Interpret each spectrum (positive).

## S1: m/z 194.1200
# Dominant (60-100%)
194.118 [precursor]
# Major (25-60%)
91.054 [C7H7+]; 105.034 [C7H5O+ loss of C4H11NO]; 135.044 [C8H7O2+ loss of C3H9N]
# Minor (5-25%)
58.066 [C3H8N+]; 70.065 [C4H8N+]; 76.040 [C2H6NO2+]; 89.060; 93.070 [C7H9+]; 107.049 [C7H7O+ loss of C4H9NO]; 107.085 [C8H11+ loss of C3H5NO2]; 119.049 [C8H7O+ loss of C3H9NO]; 120.045 [C7H6NO+ loss of C4H10O]; 128.107 [C7H14NO+ loss of C4H2O]; 133.065 [C9H9O+ loss of C2H7NO]; 133.086; 133.101 [C10H13+ loss of CH3NO2]; 135.117 [C10H15+ loss of CHNO2]; 138.066; 145.029; 148.076 [C9H10NO+ loss of C2H6O]; 149.060 [C9H9O2+ loss of C2H7N]; 153.055; 162.055; 177.055
# Trace (0-5%)
105.070 [C8H9+ loss of C3H7NO2]; 121.065 [C8H9O+ loss of C3H7NO]; 152.071 [C8H10NO2+ loss of C3H6]
ID: Ion C11H16NO2+, likely [M+H]+ of C11H15NO2; structure open. RT 5.6 min.

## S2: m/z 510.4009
# Dominant (60-100%)
73.029 [C3H5O2+]; 89.060 [C4H9O2+]; 133.086 [C6H13O3+]
# Major (25-60%)
57.070 [C4H9+]; 71.086 [C5H11+]; 85.101 [C6H13+]; 283.175 [C12H27O7+]
# Minor (5-25%)
87.044 [C4H7O2+]; 99.117 [C7H15+]; 177.112 [C8H17O4+]; 465.379 [C25H53O7+ loss of CH3NO]; 510.400 [precursor]
# Trace (0-5%)
205.107 [C9H17O5+]; 254.248 [C16H32NO+]; 447.346
ID: Ion C26H56NO8+, likely [M+NH4]+ of C26H52O8; structure open. RT 5.7 min.
Candidates for C26H52O8 [M+NH4]+, with the chance of each: CCCCCCCCCCCCCC(=O)OCCOCCOCCOCCOCCOCCO (0.30); something else (0.70)

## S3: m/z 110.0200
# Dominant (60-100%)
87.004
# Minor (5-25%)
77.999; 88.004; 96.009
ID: Reads as magnesium adduct ion (MgC2H4N3O+). A better scan would help confirm this. RT 5.7 min.

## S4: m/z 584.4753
# Dominant (60-100%)
89.060 [C4H9O2+]; 133.086 [C6H13O3+]
# Minor (5-25%)
87.044 [C4H7O2+]; 177.112 [C8H17O4+]; 371.228 [C16H35O9+]
# Trace (0-5%)
59.050 [C3H7O+]; 283.283
ID: [M+NH4]+ of C30H62O9; a weak lead is CCCCCCCCCCCCCCOCCOCCOCCOCCOCCOCCOCCOCCO or something close to it. Class: Organooxygen compounds. RT 5.7 min.
Candidates for C30H62O9 [M+NH4]+, with the chance of each: CCCCCCCCCCCCCCOCCOCCOCCOCCOCCOCCOCCOCCO (0.62); something else (0.38)

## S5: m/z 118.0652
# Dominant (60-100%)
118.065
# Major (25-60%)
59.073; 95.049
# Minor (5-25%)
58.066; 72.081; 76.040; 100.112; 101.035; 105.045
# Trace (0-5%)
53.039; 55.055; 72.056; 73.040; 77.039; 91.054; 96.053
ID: Composition C8H8N+; not identified further. RT 5.7 min.

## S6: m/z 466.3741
# Dominant (60-100%)
73.029 [C3H5O2+]; 89.060; 133.086; 239.149 [C10H23O6+]
# Major (25-60%)
57.070 [C4H9+]; 71.086 [C5H11+]; 85.101 [C6H13+]
# Minor (5-25%)
151.097 [C6H15O4+]; 177.112; 195.123 [C8H19O5+]; 267.144 [C11H23O7+]; 421.353 [C23H49O6+ loss of CH3NO]
# Trace (0-5%)
447.347; 466.374 [precursor]
ID: Ion C24H52NO7+, likely [M+NH4]+ of C24H48O7; structure open. Class: Carboxylic acids and derivatives. RT 5.7 min.
Candidates for C24H48O7 [M+NH4]+, with the chance of each: CCCCCCCCCCCCCC(=O)OCCOCCOCCOCCOCCO (0.07); CCCCCCCCCCCCCOCCOCCOCCOCCOCCOC=O (in silico) (0.07); CCCCCCCCCCCCOCCOCCOCCOCCOCCOC(C)=O (0.04); something else (0.82)

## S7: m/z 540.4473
# Dominant (60-100%)
89.060; 133.086
# Major (25-60%)
327.201 [C14H31O8+]
# Minor (5-25%)
87.044 [C4H7O2+]; 177.112; 264.268 [C18H34N+]; 265.272
# Trace (0-5%)
57.070 [C4H9+]; 71.086 [C5H11+]
ID: [M+NH4]+ of C28H58O8; a weak lead is CCCCCCCCCCCCCCOCCOCCOCCOCCOCCOCCOCCO or something close to it. Class: Organooxygen compounds. RT 5.7 min.
Candidates for C28H58O8 [M+NH4]+, with the chance of each: CCCCCCCCCCCCCCOCCOCCOCCOCCOCCOCCOCCO (0.60); something else (0.40)

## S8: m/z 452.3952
# Dominant (60-100%)
89.060; 133.086; 239.149 [C10H23O6+]
# Minor (5-25%)
71.086 [C5H11+]; 151.097 [C6H15O4+]; 177.112
# Trace (0-5%)
57.070 [C4H9+]; 195.123 [C8H19O5+]
ID: Likely CCCCCCCCCCCCCCOCCOCCOCCOCCOCCO or a close isomer (C24H50O6, [M+NH4]+). Class: Organooxygen compounds. RT 5.7 min.
Candidates for C24H50O6 [M+NH4]+, with the chance of each: CCCCCCCCCCCCCCOCCOCCOCCOCCOCCO (0.75); something else (0.25)

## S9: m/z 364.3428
# Dominant (60-100%)
89.060; 151.097 [C6H15O4+]
# Minor (5-25%)
57.070 [C4H9+]; 71.086 [C5H11+]; 85.101 [C6H13+]; 107.070 [C4H11O3+]; 133.086
ID: [M+NH4]+ of C20H42O4; a weak lead is 2-[2-(2-tetradecoxyethoxy)ethoxy]ethanol, CCCCCCCCCCCCCCOCCOCCOCCO or something close to it. Class: Organooxygen compounds. RT 5.7 min.
Candidates for C20H42O4 [M+NH4]+, with the chance of each: 2-[2-(2-tetradecoxyethoxy)ethoxy]ethanol, CCCCCCCCCCCCCCOCCOCCOCCO (0.60); something else (0.40)

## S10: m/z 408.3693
# Dominant (60-100%)
89.060; 195.123 [C8H19O5+]
# Major (25-60%)
133.086
# Minor (5-25%)
57.070 [C4H9+]; 71.086 [C5H11+]; 85.102 [C6H13+]; 107.071 [C4H11O3+]; 151.097 [C6H15O4+]; 177.113; 391.343 [C22H47O5+ loss of NH3]
ID: Ion C22H50NO5+, likely [M+NH4]+ of C22H46O5; structure open. Class: Organooxygen compounds. RT 5.7 min.
Candidates for C22H46O5 [M+NH4]+, with the chance of each: 2-[2-[2-(2-tetradecoxyethoxy)ethoxy]ethoxy]ethanol, CCCCCCCCCCCCCCOCCOCCOCCOCCO (0.30); CCCCCCCCCCCCC(C)OCCOCCOCCOCCO (in silico) (0.03); something else (0.67)

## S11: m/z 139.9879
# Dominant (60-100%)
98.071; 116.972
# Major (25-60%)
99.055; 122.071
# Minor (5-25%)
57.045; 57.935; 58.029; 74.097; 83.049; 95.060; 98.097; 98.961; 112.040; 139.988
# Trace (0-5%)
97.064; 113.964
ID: Reads as inorganic or metal-containing ion. A better scan would help confirm this. RT 5.7 min.

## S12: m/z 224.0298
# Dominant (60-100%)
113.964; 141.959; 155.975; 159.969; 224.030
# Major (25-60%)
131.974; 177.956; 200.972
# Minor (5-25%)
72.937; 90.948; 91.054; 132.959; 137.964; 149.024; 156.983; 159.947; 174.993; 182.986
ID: Reads as inorganic or metal-containing ion. RT 5.7 min.

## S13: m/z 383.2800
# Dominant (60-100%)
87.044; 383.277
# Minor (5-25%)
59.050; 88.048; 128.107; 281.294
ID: Fragments with one fitting formula: 87.044 C4H7O2+, 59.050 C3H7O+. RT 5.7 min.

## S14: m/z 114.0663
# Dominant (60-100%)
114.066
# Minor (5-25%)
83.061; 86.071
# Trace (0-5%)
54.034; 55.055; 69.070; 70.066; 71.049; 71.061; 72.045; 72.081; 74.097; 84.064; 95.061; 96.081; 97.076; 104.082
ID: Ion C4H8N3O+, likely [M+H]+ of C4H7N3O; structure open. RT 5.8 min.

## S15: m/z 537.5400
# Dominant (60-100%)
282.278 [C18H36NO+]
# Major (25-60%)
281.295 [C18H37N2+]; 299.305 [C18H39N2O+]
# Minor (5-25%)
264.269 [C18H34N+]; 283.259; 413.324; 537.533 [precursor]
ID: Likely N-[2-(hexadecanoylamino)ethyl]hexadecanamide, CCCCCCCCCCCCCCCC(=O)NCCNC(=O)CCCCCCCCCCCCCCC or a close isomer (C34H68N2O2, [M+H]+). Class: Fatty Acyls. RT 5.8 min.
Candidates for C34H68N2O2 [M+H]+, with the chance of each: N-[2-(hexadecanoylamino)ethyl]hexadecanamide, CCCCCCCCCCCCCCCC(=O)NCCNC(=O)CCCCCCCCCCCCCCC (0.71); 2-hexyl-N-[2-(2-hexyldecanoylamino)ethyl]decanamide, CCCCCCCCC(CCCCCC)C(=O)NCCNC(=O)C(CCCCCC)CCCCCCCC (0.04); something else (0.25)

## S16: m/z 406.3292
# Dominant (60-100%)
360.324 [C22H43NNaO+ loss of CH2O2]; 406.330 [precursor]
# Minor (5-25%)
361.327
ID: Tentative composition C23H45NNaO3+. RT 5.8 min.

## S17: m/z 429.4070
# Dominant (60-100%)
85.029 [C4H5O2+]; 338.342 [C22H44NO+ loss of C3H9NO2]
# Minor (5-25%)
57.070 [C4H9+]; 60.081 [C3H10N+]; 69.070 [C5H9+]; 71.086 [C5H11+]; 81.070 [C6H9+]; 83.086 [C6H11+]; 85.101 [C6H13+]; 95.086 [C7H11+]; 97.101 [C7H13+]; 109.101 [C8H13+]; 111.117 [C8H15+]; 114.092 [C6H12NO+]; 303.306 [C22H39+]; 311.294 [C20H39O2+]; 321.315 [C22H41O+]; 339.346
ID: Tentative composition C25H53N2O3+. A better scan would help confirm this. RT 5.8 min.

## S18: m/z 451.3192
# Dominant (60-100%)
199.037 [C10H8NaO3+]
# Major (25-60%)
98.984
# Minor (5-25%)
57.034 [C3H5O+]; 71.049 [C4H7O+]; 83.049 [C5H7O+]; 89.060; 115.075 [C6H11O2+]
ID: Tentative composition C28H44NaO3+. Another ion of the same compound would help confirm this. RT 5.8 min.

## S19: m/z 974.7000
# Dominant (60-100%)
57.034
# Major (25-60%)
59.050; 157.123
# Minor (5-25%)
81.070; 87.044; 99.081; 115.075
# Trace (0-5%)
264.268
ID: Fragments with one fitting formula: 157.123 C9H17O2+, 87.044 C4H7O2+, 81.070 C6H9+, 59.050 C3H7O+, 57.034 C3H5O+. RT 5.8 min.

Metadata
Species: Homo sapiens
MS platform: Q Exactive
Study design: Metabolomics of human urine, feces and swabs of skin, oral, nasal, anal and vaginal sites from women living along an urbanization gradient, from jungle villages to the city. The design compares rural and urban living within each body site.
Sample metadata: extract: methanol; method: C18 positive ESI, Q Exactive; material: urine; clinical group: healthy
Dataset: Amerindians UrbanizationGradient
